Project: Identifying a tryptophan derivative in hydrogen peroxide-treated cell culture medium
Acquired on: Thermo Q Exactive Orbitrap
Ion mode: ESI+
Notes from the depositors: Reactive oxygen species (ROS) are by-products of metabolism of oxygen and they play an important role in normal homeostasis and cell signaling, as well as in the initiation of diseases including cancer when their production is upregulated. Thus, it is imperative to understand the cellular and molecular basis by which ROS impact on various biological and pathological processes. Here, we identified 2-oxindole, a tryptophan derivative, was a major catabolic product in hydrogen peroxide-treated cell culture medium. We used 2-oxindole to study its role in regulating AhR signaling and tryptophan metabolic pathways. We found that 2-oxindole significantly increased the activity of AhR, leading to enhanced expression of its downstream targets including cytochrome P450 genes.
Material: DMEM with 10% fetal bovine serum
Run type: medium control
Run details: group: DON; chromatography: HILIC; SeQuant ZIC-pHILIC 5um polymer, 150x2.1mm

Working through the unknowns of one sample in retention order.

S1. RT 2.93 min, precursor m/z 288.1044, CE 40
72.0450/100 [C3H6NO+]
88.0221/91 [C3H6NS+]
94.0653/13 [C6H8N+]
107.0491/30 [C7H7O+]
182.0629/29
194.0630/15 [C10H12NOS+ loss of C6H6O]
288.1041/34 [C16H18NO2S+ (precursor)]
ID: C16H18NO2S+; most likely C16H17NO2S as [M+H]+. No structure assigned. Likely class: Benzene and substituted derivatives. Estimated probability 0.79.
Chance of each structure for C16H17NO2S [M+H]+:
CN(C)C(=S)Oc1ccc(Cc2ccccc2O)cc1 (in silico), p=20%
other, p=80%

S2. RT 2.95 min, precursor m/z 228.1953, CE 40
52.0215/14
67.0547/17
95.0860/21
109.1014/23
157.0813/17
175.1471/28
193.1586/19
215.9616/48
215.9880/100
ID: Ion formula probably C13H26NO2+. Some main peaks are unassigned, so the spectrum may be mixed.

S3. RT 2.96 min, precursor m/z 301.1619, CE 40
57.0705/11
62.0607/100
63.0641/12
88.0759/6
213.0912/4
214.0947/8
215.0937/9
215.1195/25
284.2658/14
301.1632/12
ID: Ion formula probably C18H22NO3+. What was isolated is the M+1 isotope of that ion. Estimated probability 0.76.

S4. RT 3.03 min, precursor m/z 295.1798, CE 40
60.9579/17
174.1275/100 [C12H16N+]
235.0476/20
270.2241/22
277.2145/31
ID: Ion formula probably C19H23N2O+. Estimated probability 0.71.
Chance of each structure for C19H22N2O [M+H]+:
N-(1-benzylpiperidin-4-yl)benzamide, O=C(NC1CCN(Cc2ccccc2)CC1)c1ccccc1, p=12%
other, p=88%

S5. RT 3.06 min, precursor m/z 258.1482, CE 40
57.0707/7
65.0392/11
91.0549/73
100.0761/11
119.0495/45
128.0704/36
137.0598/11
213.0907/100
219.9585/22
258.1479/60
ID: Mass differences fit C2H7N to 213.0907.

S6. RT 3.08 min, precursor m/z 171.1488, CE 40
55.0550/20 [C4H7+]
72.0450/65 [C3H6NO+ loss of C6H13N]
83.0860/10 [C6H11+ loss of C3H8N2O]
89.0715/56 [C3H9N2O+ loss of C6H10]
96.0662/3
171.1490/100 [C9H19N2O+ (precursor)]
ID: C9H19N2O+; most likely C9H18N2O as [M+H]+. No structure assigned. Estimated probability 0.90.
Chance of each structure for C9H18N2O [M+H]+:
3-Cyclohexyl-1,1-dimethylurea, CN(C)C(=O)NC1CCCCC1, p=19%
other, p=81%

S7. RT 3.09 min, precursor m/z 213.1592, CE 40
55.0548/10 [C4H7+]
56.0581/6
70.0657/9 [C4H8N+]
71.0694/7
88.0762/100 [C4H10NO+]
89.0739/10
89.0793/44
169.9378/7
ID: C11H21N2O2+; most likely C11H20N2O2 as [M+H]+. No structure assigned. Estimated probability 0.74.
Chance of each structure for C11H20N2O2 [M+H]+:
N-cyclohexylmorpholine-4-carboxamide, O=C(NC1CCCCC1)N1CCOCC1, p=17%
other, p=83%

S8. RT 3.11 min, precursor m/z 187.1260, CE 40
55.0549/21 [C4H7+]
70.0295/16
72.0451/14
83.0862/12 [C6H11+]
88.0220/100 [C3H6NS+ loss of C6H13N]
88.0276/13
100.0760/31
114.0550/47
187.1265/66 [C9H19N2S+ (precursor)]
ID: Tentatively 3-cyclohexyl-1,1-dimethylthiourea, CN(C)C(=S)NC1CCCCC1 (C9H18N2S, [M+H]+). The call may need more than this one scan. Estimated probability 0.51.
Chance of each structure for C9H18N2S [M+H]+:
3-cyclohexyl-1,1-dimethylthiourea, CN(C)C(=S)NC1CCCCC1, p=51%
other, p=49%
